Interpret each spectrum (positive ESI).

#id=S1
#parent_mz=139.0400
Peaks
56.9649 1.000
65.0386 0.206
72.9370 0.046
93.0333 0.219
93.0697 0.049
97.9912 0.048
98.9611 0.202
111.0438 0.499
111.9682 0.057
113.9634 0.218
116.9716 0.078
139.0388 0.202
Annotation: Precursor loses C2H2O3 to 65.0386. By mass alone: 65.0386 C5H5+. No confident formula. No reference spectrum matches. Eluted at 14.8 min.

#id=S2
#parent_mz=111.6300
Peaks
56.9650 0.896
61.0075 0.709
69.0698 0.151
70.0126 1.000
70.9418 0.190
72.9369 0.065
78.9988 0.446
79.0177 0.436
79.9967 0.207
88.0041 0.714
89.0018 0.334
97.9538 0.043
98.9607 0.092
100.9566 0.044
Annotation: No confident formula. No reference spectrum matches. Eluted at 14.9 min.

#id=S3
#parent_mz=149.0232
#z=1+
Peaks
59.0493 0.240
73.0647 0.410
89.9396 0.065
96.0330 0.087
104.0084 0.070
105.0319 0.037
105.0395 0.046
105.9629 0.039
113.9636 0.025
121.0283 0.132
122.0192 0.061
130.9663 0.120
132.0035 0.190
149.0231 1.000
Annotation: Best ion formula, uncertain: C8H5O3+. Possibly formed in the source. Eluted at 15.0 min.

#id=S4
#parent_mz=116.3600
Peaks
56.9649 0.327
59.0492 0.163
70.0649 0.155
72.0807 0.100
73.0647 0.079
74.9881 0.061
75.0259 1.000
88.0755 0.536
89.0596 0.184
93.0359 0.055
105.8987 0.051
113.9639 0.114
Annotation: No confident formula. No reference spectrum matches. Eluted at 15.0 min.

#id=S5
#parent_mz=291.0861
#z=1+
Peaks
115.9592 0.068
123.0438 0.410 [C7H7O2+]
135.1681 0.067
139.0388 1.000 [C7H7O3+]
147.0444 0.104 [C9H7O2+]
165.0544 0.105 [C9H9O3+]
174.8993 0.077
179.0708 0.078 [C10H11O3+]
191.0486 0.076
200.8269 0.093
202.8952 0.082
208.9125 0.343
226.9239 0.178
256.7924 0.073
Annotation: [M+H]+ of C15H14O6; a weak lead is epicatechin, Oc1cc(O)c2c(c1)OC(c1ccc(O)c(O)c1)C(O)C2 or something close to it. Eluted at 14.5 min.
Candidates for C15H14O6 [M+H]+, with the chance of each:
epicatechin, Oc1cc(O)c2c(c1)OC(c1ccc(O)c(O)c1)C(O)C2: 0.43
none of these: 0.57

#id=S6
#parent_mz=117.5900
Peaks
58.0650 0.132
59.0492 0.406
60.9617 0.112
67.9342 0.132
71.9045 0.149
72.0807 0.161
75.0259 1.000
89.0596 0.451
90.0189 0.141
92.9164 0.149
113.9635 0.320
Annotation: No confident formula. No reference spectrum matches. Eluted at 14.8 min.

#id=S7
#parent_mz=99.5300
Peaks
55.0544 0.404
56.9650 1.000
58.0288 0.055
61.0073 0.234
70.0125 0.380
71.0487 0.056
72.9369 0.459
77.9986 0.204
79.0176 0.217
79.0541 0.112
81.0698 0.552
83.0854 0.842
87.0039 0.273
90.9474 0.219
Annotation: No confident formula. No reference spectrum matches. Eluted at 14.8 min.

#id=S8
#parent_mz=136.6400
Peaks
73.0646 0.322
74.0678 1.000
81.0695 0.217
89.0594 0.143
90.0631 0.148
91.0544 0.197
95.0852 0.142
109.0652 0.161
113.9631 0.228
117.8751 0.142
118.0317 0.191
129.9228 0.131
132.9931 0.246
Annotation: No confident formula. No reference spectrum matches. Eluted at 14.8 min.

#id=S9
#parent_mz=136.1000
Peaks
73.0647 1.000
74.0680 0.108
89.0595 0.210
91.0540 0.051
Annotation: By mass alone: 91.0540 C7H7+. No confident formula. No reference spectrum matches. Eluted at 14.6 min.

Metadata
Listed for the study as a whole: Bacteria, Fungi
MS platform: Q Exactive Plus
Preparation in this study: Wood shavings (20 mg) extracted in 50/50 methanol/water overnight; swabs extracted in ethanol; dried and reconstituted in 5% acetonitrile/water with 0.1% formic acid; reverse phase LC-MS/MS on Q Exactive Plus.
Sample: extract: 50% methanol soak; method: reverse phase LC-MS/MS, Q Exactive Plus; material: wood shavings extract
Project: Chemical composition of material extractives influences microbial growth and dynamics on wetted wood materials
Tags: metabolomics, built environment, wood
Accession: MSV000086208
